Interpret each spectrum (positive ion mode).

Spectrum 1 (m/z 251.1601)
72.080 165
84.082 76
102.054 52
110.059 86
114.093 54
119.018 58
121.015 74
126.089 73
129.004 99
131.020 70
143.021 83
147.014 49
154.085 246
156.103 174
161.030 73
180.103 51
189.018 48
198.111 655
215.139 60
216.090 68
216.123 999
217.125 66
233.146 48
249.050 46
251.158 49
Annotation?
Mass differences fit H2O + NH3 to 216.123. Small ions: 102.054 C4H8NO2+, 72.080 C4H10N+. Retention 0.2 min.

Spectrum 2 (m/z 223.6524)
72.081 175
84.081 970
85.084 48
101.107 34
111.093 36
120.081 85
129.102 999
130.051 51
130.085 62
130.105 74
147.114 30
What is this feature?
No confident match or formula. Retention 0.3 min.

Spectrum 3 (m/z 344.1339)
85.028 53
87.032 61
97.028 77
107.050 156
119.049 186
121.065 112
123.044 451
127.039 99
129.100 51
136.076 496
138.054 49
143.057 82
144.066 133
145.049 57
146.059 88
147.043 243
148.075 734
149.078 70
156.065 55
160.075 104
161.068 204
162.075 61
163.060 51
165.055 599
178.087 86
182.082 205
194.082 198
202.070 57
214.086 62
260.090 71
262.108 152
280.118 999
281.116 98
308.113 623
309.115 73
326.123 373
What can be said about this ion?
Likely N-Fructosyl tyrosine, O=C(O)C(Cc1ccc(O)cc1)NCC1(O)OC(CO)C(O)C1O or a close isomer (C15H21NO8, [M+H]+). Likely class: Carboxylic acids and derivatives. (p = 0.81). Retention 0.4 min.
Peaks:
- 326.123 C15H20NO7+ (loss of H2O)
- 308.113 C15H18NO6+ (loss of 2 H2O)
- 280.118 C14H18NO5+ (loss of CH2O2 + H2O)
- 262.108 C14H16NO4+ (loss of CH6O4)
- 214.086 C13H12NO2+ (loss of C2H10O6)
- 194.082 C10H12NO3+ (loss of C5H10O5)
- 182.082 C9H12NO3+ (loss of C6H10O5)
- 178.087 C10H12NO2+ (loss of C5H10O6)
- 165.055 C9H9O3+ (loss of C6H13NO5)
- 163.060 C6H11O5+ (loss of C9H11NO3)
- 160.075 C10H10NO+ (loss of C5H12O7)
- 156.065 C7H10NO3+ (loss of C8H12O5)
- 148.075 C9H10NO+ (loss of C6H12O7)
- 147.043 C9H7O2+ (loss of C6H15NO6)
- 146.059 C9H8NO+ (loss of C6H14O7)
- 145.049 C6H9O4+ (loss of C9H13NO4)
- 144.066 C6H10NO3+
- 138.054 C7H8NO2+
- 136.076 C8H10NO+
- 127.039 C6H7O3+
- 123.044 C7H7O2+
- 121.065 C8H9O+
- 119.049 C8H7O+
- 97.028 C5H5O2+
- 85.028 C4H5O2+
Ranked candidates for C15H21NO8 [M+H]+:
- 16% N-(1-deoxy-fructopyranos-1-yl)-tyrosine betaine, O=C(O)C(Cc1ccc(O)cc1)NCC1(O)OCC(O)C(O)C1O
- 16% N-Fructosyl tyrosine, O=C(O)C(Cc1ccc(O)cc1)NCC1(O)OC(CO)C(O)C1O
- 4% O=C(O)C(Cc1ccc(O)cc1)NCC(=O)C(O)C(O)C(O)CO
- 64% something else

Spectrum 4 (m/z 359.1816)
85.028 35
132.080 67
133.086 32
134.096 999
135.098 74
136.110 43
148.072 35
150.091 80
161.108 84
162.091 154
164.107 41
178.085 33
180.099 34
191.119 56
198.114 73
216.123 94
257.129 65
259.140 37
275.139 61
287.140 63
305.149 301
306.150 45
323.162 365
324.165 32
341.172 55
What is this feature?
Likely formula C16H26N2O7 ([M+H]+, ion C16H27N2O7+). (p = 0.82). Retention 0.6 min.
Peaks:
- 305.149 C16H21N2O4+ (loss of 3 H2O)
- 287.140 C16H19N2O3+ (loss of H8O4)
- 275.139 C15H19N2O3+ (loss of CH8O4)
- 257.129 C15H17N2O2+ (loss of CH10O5)
- 216.123 C10H18NO4+ (loss of C6H9NO3)
- 191.119 C11H15N2O+ (loss of C5H12O6)
- 164.107 C10H14NO+ (loss of C6H13NO6)
- 162.091 C10H12NO+ (loss of C6H15NO6)
- 161.108 C10H13N2+ (loss of C6H14O7)
- 150.091 C9H12NO+
- 134.096 C9H12N+
- 132.080 C9H10N+
Ranked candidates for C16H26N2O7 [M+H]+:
- 15% O=Cc1ccc(CO)n1CCCCNCC(=O)C(O)C(O)C(O)CO (in silico)
- 85% something else

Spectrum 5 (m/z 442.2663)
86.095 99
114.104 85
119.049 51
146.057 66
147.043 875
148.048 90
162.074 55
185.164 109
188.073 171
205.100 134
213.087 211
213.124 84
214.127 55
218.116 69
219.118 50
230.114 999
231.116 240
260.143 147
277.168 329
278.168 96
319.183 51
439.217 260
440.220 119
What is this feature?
Likely formula C20H35N5O6 ([M+H]+, ion C20H36N5O6+). A better scan would help confirm this. (p = 0.75). Retention 1.0 min.
Peaks:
- 277.168 C16H23NO3+•
- 230.114 C9H16N3O4+
- 213.087 C9H13N2O4+
- 185.164 C10H21N2O+
- 147.043 C7H5N3O+•
- 146.057 C4H8N3O3+
- 119.049 C8H7O+
Ranked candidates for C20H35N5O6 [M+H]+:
- 8% CCC(C)C(N)C(=O)NC(C(=O)N1CCCC1C(=O)NC(CC(N)=O)C(=O)O)C(C)C (in silico)
- 4% CC(C)CC(N)C(=O)NC(C(=O)N1CCCC1C(=O)NC(CC(N)=O)C(=O)O)C(C)C (in silico)
- 88% something else

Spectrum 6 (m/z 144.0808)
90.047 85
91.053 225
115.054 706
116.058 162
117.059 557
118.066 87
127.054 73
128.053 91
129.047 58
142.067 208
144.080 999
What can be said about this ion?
Ion formula C10H10N+; adduct and structure open. Retention 1.3 min.

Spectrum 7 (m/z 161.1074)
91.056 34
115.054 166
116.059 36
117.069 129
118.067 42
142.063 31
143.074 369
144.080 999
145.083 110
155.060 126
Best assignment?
Likely Tryptamine, NCCc1c[nH]c2ccccc12 (C10H12N2, [M+H]+). Likely class: Indoles and derivatives. (p = 0.83). Retention 1.3 min.
Peaks:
- 144.080 C10H10N+ (loss of NH3)
- 117.069 C9H9+ (loss of CH4N2)
- 115.054 C9H7+ (loss of CH6N2)
Ranked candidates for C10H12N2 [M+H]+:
- 83% Tryptamine, NCCc1c[nH]c2ccccc12
- 17% something else

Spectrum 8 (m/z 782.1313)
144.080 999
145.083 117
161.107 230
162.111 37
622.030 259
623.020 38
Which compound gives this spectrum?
Small ions: 161.107 C10H13N2+, 144.080 C10H10N+. Retention 1.3 min.

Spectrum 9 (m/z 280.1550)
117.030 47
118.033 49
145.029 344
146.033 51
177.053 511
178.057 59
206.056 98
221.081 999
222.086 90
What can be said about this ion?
Tentative composition C15H22NO4+. A better scan would help confirm this. (p = 0.54). Retention 2.9 min.
Peaks:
- 221.081 C12H13O4+ (loss of C3H9N)
- 145.029 C9H5O2+ (loss of C6H17NO2)

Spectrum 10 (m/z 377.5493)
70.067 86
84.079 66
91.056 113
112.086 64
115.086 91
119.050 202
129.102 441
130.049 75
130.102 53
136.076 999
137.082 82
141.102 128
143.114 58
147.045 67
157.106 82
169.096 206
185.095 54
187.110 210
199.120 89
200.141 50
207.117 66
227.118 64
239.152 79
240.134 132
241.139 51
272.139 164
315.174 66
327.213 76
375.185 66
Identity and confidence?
Small ions: 141.102 C7H13N2O+, 136.076 C8H10NO+, 130.049 C5H8NO3+, 129.102 C6H13N2O+, 115.086 C5H11N2O+, 112.086 C5H10N3+. Retention 2.9 min.

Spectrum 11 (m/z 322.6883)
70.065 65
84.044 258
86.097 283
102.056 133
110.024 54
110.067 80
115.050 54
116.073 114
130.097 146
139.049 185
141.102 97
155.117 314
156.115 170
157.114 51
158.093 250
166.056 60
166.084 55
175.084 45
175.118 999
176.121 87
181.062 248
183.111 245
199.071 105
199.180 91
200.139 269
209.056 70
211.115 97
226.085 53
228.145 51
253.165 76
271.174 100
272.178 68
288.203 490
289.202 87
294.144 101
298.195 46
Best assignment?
Small ions: 115.050 C4H7N2O2+, 84.044 C4H6NO+, 70.065 C4H8N+. Retention 2.9 min.

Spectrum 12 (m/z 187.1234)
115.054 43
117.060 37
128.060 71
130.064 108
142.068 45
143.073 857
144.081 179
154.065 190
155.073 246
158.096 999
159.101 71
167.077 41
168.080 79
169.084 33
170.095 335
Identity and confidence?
Tentatively Tetrahydroharman, CC1NCCc2c1[nH]c1ccccc21 (C12H14N2, [M+H]+). (p = 0.63). Retention 3.0 min.
Peaks:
- 158.096 C11H12N+ (loss of CH3N)
- 155.073 C11H9N+•
- 144.081 C10H10N+ (loss of C2H5N)
- 143.073 C10H9N+•
- 130.064 C9H8N+ (loss of C3H7N)
- 115.054 C9H7+ (loss of C3H8N2)
Ranked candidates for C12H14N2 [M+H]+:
- 63% Tetrahydroharman, CC1NCCc2c1[nH]c1ccccc21
- 6% 1-methyl-2,3,4,5-tetrahydro-1H-pyrido[4,3-b]indole, CC1NCCc2[nH]c3ccccc3c21
- 31% something else

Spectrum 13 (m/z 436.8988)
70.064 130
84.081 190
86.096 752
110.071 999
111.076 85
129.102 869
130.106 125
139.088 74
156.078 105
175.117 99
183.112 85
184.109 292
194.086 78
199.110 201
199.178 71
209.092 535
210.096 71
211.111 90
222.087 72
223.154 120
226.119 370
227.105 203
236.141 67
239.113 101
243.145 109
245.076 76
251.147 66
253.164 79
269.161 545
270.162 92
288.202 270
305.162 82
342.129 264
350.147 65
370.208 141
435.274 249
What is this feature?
Small ions: 129.102 C6H13N2O+, 110.071 C5H8N3+, 86.096 C5H12N+, 84.081 C5H10N+, 70.064 C4H8N+. Retention 3.3 min.

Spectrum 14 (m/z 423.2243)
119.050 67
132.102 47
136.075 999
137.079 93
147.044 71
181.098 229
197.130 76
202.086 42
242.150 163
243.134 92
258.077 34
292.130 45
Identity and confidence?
Tentatively Tyr-Gln-Leu, CC(C)CC(NC(=O)C(CCC(N)=O)NC(=O)C(N)Cc1ccc(O)cc1)C(=O)O or a related isomer (C20H30N4O6, [M+H]+). Likely class: Carboxylic acids and derivatives. (p = 0.52). Retention 3.3 min.
Peaks:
- 292.130 C14H18N3O4+ (loss of C6H13NO2)
- 243.134 C11H19N2O4+ (loss of C9H12N2O2)
- 242.150 C11H20N3O3+ (loss of C9H11NO3)
- 202.086 C12H12NO2+
- 181.098 C9H13N2O2+
- 147.044 C9H7O2+
- 136.075 C8H10NO+
- 132.102 C6H14NO2+
- 119.050 C8H7O+
Ranked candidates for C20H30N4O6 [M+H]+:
- 34% Tyr-Gln-Leu, CC(C)CC(NC(=O)C(CCC(N)=O)NC(=O)C(N)Cc1ccc(O)cc1)C(=O)O
- 11% Tyr-Gln-Ile, CCC(C)C(NC(=O)C(CCC(N)=O)NC(=O)C(N)Cc1ccc(O)cc1)C(=O)O
- 55% something else

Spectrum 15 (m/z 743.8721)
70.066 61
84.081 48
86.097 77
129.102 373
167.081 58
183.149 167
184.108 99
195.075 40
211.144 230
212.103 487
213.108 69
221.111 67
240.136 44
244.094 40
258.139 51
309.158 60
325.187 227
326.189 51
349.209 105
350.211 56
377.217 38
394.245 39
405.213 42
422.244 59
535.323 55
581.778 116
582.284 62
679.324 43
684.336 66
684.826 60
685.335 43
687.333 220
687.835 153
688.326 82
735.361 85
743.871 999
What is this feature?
Small ions: 167.081 C8H11N2O2+, 129.102 C6H13N2O+, 86.097 C5H12N+, 84.081 C5H10N+. Retention 3.4 min.

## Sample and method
Source given for the study: food metagenome
Instrument: maXis
Run details: extract: ethanol-water; method: C18 reverse phase, positive ESI, maXis Impact HD; material: food
Project: GFOP - Food - Plate1-26;28
Keywords: Food, Global FoodOmics, GFOP, Beverage
